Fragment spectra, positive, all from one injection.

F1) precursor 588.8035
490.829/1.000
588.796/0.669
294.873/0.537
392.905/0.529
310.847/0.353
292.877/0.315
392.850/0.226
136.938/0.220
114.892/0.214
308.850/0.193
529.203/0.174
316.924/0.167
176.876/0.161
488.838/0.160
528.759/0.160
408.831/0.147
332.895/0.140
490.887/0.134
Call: Reads as inorganic or metal-containing ion. Estimated probability 0.80. Observed at 0.4 min.

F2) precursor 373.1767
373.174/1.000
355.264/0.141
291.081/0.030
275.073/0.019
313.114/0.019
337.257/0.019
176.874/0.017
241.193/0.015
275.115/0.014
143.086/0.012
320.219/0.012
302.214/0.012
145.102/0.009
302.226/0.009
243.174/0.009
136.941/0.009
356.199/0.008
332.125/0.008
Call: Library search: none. Formula: undetermined. By mass alone: 145.102 C11H13+, 143.086 C11H11+. Observed at 0.5 min.

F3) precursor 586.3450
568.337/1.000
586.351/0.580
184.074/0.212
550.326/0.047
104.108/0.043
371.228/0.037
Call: Tentative composition C28H54NNaO8P+. Another ion of the same compound would help confirm this. Estimated probability 0.51. Observed at 0.7 min.

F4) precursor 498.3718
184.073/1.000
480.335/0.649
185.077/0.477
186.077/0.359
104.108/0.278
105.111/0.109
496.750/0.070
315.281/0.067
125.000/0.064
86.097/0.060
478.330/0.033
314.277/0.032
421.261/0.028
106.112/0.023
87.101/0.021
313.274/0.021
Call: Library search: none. Formula: undetermined. By mass alone: 104.108 C5H14NO+, 86.097 C5H12N+. Often a marker: 104.108 (choline); isomers are possible. Observed at 1.6 min.

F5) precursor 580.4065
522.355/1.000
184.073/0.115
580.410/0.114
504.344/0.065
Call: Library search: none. Formula: undetermined. Observed at 1.8 min.

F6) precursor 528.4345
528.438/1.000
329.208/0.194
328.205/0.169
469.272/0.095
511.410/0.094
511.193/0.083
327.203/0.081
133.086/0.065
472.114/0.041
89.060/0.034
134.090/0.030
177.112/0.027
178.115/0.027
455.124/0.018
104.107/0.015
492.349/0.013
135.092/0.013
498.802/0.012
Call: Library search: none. Formula: undetermined. Losses from the precursor: NH3 to 511.410. By mass alone: 133.086 C6H13O3+, 104.107 C5H14NO+, 89.060 C4H9O2+. Often a marker: 133.086 (polyethylene glycol unit), 89.060 (polyethylene glycol unit); isomers are possible. Observed at 2.1 min.

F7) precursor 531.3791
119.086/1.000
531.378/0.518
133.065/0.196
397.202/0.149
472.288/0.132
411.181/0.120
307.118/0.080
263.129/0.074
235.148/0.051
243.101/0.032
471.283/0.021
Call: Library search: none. Formula candidates: C29H56O6P+ (63% of fragment height). By mass alone: 119.086 C9H11+. Observed at 2.1 min.

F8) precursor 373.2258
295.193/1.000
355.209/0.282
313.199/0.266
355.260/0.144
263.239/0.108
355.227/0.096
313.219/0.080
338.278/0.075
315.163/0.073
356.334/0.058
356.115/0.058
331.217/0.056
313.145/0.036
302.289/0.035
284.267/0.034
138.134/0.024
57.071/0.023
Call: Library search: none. Formula candidates: C25H29N2O+ (29% of fragment height). Observed at 2.2 min.

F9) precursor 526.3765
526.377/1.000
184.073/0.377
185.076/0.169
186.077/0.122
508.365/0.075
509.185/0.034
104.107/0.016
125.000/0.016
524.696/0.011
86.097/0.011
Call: Tentative composition C26H55NO7P+. The selected precursor is its M+2 isotope peak. Estimated probability 0.75. Observed at 2.3 min.

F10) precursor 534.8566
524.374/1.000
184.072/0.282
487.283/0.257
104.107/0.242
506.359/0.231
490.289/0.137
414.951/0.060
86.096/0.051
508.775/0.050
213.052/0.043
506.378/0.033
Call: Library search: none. Formula: undetermined. By mass alone: 104.107 C5H14NO+, 86.096 C5H12N+. Often a marker: 104.107 (choline); isomers are possible. Observed at 2.4 min.

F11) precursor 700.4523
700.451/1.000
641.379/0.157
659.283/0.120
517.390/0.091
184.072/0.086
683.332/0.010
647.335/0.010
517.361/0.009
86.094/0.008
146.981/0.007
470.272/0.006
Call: Tentatively the lipid PC 27:1;O (C35H68NO9P, [M+Na]+). Estimated probability 0.52. Observed at 3.1 min.

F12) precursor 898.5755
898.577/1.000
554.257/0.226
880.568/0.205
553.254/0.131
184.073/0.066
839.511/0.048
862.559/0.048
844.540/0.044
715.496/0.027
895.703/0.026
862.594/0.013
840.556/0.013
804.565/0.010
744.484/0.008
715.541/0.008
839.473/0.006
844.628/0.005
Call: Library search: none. Formula: undetermined. Losses from the precursor: H2O to 880.568, 2 H2O to 862.559. Observed at 3.2 min.

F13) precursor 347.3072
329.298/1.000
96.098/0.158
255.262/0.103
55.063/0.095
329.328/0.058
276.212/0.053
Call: Tentatively didecylphosphinic acid, CCCCCCCCCCP(=O)(O)CCCCCCCCCC or a related isomer (C20H43O2P, [M+H]+). Estimated probability 0.59. Observed at 3.2 min.
Structure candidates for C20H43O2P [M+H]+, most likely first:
- 59% didecylphosphinic acid, CCCCCCCCCCP(=O)(O)CCCCCCCCCC
- 6% 8-dihexylphosphoryloctan-1-ol, CCCCCCP(=O)(CCCCCC)CCCCCCCCO
- 35% not listed

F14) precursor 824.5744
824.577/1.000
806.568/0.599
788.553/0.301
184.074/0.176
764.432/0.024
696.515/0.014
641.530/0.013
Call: Tentative composition C46H81NO9P+. The selected precursor is its M+2 isotope peak. Observed at 3.6 min.

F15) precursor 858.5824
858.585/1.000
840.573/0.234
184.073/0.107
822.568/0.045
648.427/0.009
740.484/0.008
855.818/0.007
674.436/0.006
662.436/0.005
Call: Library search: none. Formula: undetermined. Losses from the precursor: H2O to 840.573, 2 H2O to 822.568. Observed at 3.9 min.

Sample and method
Organism: Rattus norvegicus
This injection: material: plasma; time: 52 weeks of diet; treatment: ad libitum feeding; method: reversed phase LC-QTOF; genotype: high capacity runner; feeding state: Fast
Dataset: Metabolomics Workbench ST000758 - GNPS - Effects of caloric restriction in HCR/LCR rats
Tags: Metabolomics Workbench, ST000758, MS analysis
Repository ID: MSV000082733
